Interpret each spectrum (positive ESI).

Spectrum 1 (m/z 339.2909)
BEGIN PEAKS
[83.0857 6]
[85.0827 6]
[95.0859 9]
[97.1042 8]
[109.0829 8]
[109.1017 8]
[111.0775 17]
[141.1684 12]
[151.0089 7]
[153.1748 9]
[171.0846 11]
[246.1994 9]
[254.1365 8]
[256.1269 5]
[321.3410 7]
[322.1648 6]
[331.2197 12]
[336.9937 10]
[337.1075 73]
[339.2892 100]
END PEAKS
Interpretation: The ion is C21H39O3+. This scan alone may not settle the call. Some main peaks are unassigned, so the spectrum may be mixed. Retention 7.1 min.

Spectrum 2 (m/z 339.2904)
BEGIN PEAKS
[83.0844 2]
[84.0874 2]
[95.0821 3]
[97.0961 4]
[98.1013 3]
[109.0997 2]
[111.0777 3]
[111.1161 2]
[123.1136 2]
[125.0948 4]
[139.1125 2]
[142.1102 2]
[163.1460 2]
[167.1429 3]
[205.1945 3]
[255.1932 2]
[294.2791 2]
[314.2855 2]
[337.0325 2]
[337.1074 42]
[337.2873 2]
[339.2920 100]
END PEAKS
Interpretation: The ion is C21H39O3+. This scan alone may not settle the call. Retention 7.1 min.

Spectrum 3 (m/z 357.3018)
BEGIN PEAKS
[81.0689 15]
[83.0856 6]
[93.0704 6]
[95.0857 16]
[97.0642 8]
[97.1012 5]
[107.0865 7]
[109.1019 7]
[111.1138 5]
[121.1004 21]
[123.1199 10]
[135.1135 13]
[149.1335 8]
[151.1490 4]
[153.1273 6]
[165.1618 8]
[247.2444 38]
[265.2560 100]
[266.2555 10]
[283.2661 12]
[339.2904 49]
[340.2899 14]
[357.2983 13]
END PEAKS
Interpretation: The ion is C21H41O4+. This scan alone may not settle the call. Retention 7.1 min.

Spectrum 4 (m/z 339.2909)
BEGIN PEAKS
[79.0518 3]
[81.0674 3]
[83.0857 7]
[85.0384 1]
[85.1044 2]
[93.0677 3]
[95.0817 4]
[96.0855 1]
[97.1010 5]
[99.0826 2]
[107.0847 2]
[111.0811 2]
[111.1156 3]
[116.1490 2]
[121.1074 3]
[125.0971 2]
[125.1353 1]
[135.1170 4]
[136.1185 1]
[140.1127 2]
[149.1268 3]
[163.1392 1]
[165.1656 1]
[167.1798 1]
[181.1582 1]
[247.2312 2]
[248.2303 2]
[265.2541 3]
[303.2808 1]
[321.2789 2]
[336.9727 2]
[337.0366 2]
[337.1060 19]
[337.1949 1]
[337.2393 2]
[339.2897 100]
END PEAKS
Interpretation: The ion is C21H39O3+. Retention 7.1 min.

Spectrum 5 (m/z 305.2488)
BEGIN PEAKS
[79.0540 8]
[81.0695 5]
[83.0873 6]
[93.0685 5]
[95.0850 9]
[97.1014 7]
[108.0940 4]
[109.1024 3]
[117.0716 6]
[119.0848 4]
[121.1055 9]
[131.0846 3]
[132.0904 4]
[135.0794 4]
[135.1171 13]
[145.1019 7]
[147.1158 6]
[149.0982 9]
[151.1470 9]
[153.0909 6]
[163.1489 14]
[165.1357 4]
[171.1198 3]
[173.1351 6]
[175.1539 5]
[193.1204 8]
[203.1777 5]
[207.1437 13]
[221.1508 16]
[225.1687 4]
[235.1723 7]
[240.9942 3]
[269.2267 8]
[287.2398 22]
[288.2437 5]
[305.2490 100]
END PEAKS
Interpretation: The ion is C20H33O2+. Retention 7.1 min.

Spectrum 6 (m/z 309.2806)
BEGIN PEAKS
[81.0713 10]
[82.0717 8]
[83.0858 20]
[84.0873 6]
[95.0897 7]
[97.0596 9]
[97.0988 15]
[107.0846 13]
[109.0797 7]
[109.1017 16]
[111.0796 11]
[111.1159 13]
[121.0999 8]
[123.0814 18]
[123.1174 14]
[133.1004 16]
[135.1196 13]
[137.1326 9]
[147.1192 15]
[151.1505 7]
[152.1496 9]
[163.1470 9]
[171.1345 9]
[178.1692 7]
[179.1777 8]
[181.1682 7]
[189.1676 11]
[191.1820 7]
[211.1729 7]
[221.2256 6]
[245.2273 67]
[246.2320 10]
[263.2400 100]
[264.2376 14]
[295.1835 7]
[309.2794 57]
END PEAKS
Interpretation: The ion is C20H37O2+. Retention 7.1 min.

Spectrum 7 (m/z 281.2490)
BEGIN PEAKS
[81.0682 39]
[83.0855 82] = C6H11+
[85.0993 9]
[95.0864 32] = C7H11+
[97.1006 100] = C7H13+
[98.1042 12]
[101.0594 13] = C5H9O2+
[105.0684 11]
[109.0989 20]
[111.1181 30] = C8H15+
[119.0854 22] = C9H11+
[121.0990 18]
[123.1184 19]
[125.1327 39] = C9H17+
[133.1024 33] = C10H13+
[135.1150 27]
[137.0970 10] = C9H13O+
[139.1131 33]
[143.1008 12]
[149.1320 16] = C11H17+
[153.1292 12]
[153.1636 10] = C11H21+
[161.1319 39]
[163.1489 18] = C12H19+
[165.1282 33] = C11H17O+
[167.1429 12] = C11H19O+
[175.1506 23]
[179.1442 17] = C12H19O+
[179.1784 13] = C13H23+
[189.1646 22]
[193.1569 9]
[211.1597 13]
[221.2260 10] = C16H29+ loss of C2H4O2
[245.2294 63]
[263.2398 69]
[264.2435 16]
END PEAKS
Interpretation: The ion is C18H33O2+. This scan alone may not settle the call. Retention 7.1 min.

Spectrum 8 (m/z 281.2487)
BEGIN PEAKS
[81.0695 27] = C6H9+
[83.0852 47] = C6H11+
[95.0856 30] = C7H11+
[97.1014 69] = C7H13+
[105.0724 8]
[109.1019 21] = C8H13+
[111.1163 45] = C8H15+
[121.1013 11] = C9H13+
[123.1165 10] = C9H15+
[125.1310 25]
[129.0929 11]
[133.1020 18] = C10H13+
[135.1180 13] = C10H15+
[137.0957 13] = C9H13O+
[137.1326 10] = C10H17+
[139.1133 19]
[147.1188 20]
[151.1131 24]
[151.1475 11] = C11H19+
[153.1264 15] = C10H17O+
[161.1347 14]
[163.1481 20] = C12H19+
[165.1286 21] = C11H17O+
[167.1454 9]
[175.1506 20]
[179.1430 22] = C12H19O+
[183.1415 9]
[193.1585 23] = C13H21O+ loss of C5H12O
[207.1764 9]
[211.1705 12] = C13H23O2+ loss of C5H10
[221.2287 14]
[245.2272 73] = C18H29+ loss of 2 H2O
[246.2318 12]
[263.2363 100] = C18H31O+ loss of H2O
[264.2406 24]
[281.2477 18] = C18H33O2+ (precursor)
END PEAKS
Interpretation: Likely formula C18H32O2 ([M+H]+, ion C18H33O2+). Class: Fatty Acyls. Retention 7.2 min.

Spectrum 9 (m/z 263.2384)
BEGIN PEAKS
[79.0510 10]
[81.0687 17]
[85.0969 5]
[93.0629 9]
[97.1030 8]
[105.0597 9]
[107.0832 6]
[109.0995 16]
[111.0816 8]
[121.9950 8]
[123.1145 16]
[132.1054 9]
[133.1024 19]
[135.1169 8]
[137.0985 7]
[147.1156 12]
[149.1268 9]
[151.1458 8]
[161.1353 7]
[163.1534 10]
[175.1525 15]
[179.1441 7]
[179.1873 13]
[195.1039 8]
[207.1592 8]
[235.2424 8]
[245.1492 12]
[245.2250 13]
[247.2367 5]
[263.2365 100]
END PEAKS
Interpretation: The ion is C18H31O+. Retention 7.2 min.

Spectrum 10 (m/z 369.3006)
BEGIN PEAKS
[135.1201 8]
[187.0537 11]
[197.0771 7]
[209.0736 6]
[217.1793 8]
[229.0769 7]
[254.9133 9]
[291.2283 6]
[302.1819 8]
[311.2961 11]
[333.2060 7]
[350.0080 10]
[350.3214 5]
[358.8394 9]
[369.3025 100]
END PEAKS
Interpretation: Best ion formula, uncertain: C22H41O4+. This scan alone may not settle the call. Retention 7.2 min.

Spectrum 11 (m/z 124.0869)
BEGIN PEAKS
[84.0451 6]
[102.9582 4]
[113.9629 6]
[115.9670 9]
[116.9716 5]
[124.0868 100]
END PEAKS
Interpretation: Best ion formula, uncertain: C6H10N3+. Retention 7.3 min.

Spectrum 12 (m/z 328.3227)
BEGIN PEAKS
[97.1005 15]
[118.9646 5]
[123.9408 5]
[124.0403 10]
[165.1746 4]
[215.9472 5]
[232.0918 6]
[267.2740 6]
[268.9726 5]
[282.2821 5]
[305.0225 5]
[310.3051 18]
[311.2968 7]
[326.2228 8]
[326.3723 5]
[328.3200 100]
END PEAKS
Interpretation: The ion is C20H42NO2+. Retention 7.3 min.

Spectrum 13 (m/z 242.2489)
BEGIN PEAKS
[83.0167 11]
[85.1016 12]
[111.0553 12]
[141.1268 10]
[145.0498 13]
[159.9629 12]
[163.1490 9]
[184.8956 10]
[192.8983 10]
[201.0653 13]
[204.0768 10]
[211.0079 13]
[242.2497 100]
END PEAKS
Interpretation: Best ion formula, uncertain: C15H32NO+. This scan alone may not settle the call. Retention 7.3 min.

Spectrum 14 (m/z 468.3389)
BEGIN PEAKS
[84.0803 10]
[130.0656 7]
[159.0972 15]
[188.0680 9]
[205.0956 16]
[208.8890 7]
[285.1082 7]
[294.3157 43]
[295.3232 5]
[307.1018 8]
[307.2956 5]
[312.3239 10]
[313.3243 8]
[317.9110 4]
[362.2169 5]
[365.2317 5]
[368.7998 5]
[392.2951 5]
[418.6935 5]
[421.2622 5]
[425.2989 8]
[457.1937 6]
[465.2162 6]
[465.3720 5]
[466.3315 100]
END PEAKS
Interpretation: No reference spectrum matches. No formula scored well. Low-mass fragments fit 130.0656 C9H8N+, 84.0803 C5H10N+. Retention 7.3 min.

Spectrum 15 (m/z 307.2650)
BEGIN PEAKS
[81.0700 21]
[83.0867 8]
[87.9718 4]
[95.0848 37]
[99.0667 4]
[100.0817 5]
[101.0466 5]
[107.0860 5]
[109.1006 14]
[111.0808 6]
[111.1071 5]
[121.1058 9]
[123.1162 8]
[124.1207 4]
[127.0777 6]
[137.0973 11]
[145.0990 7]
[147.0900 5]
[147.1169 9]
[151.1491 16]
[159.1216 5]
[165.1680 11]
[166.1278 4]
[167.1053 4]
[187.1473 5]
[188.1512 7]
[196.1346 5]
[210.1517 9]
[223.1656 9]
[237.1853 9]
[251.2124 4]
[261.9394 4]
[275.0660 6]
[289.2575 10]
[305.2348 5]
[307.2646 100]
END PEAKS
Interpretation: The ion is C20H35O2+. Retention 7.3 min.

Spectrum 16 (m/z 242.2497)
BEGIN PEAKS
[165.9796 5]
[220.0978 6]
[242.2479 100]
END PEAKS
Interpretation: Best ion formula, uncertain: C15H32NO+. This scan alone may not settle the call. Retention 7.4 min.

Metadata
Organism: Homo sapiens
Instrument: impact
Preparation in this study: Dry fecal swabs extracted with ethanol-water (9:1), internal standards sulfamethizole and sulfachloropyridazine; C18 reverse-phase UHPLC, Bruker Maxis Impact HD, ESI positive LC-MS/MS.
Sample metadata: method: C18 reverse phase, ESI positive, Maxis Impact HD; time: day 0; extract: ethanol-water (9:1); clinical group: healthy; material: feces
Title: Malawi Legume Study
Repository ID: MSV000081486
